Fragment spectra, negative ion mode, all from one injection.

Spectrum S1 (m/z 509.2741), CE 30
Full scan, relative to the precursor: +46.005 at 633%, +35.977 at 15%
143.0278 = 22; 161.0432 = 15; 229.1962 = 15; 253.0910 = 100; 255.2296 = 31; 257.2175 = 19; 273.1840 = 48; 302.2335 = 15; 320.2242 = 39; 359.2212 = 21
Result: Likely the lipid MGMG 18:5 (C27H42O9, [M-H]-). A better scan would help confirm this. RT = 60 s.
Assigned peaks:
  229.1962 C17H25-
  253.0910 C9H17O8-
  273.1840 C18H25O2-
  359.2212 C22H31O4-

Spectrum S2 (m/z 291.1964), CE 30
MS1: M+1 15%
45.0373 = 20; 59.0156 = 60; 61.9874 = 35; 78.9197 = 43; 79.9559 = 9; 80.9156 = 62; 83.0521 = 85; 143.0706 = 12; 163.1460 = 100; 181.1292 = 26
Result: Ion formula probably C18H27O3-. A better scan would help confirm this. Some main peaks are unassigned, so the spectrum may be mixed. RT = 60 s

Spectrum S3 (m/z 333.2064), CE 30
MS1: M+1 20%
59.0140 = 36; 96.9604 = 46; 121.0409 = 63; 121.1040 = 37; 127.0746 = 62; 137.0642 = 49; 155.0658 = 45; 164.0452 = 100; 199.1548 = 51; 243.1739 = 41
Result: Ion formula probably C20H29O4-. Some main peaks are unassigned, so the spectrum may be mixed. RT = 60 s

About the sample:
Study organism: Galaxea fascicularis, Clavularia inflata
Acquired on: ABI Sciex 6600 TripleTOF
Preparation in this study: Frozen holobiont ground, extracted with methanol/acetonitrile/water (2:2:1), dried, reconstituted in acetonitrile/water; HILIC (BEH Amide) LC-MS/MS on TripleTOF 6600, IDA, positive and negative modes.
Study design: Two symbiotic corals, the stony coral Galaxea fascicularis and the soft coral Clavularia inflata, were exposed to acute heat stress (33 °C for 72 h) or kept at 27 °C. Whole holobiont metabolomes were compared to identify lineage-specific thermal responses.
This injection: method: HILIC, negative mode; time: 72 h; treatment: control (27 °C); material: whole coral holobiont
Data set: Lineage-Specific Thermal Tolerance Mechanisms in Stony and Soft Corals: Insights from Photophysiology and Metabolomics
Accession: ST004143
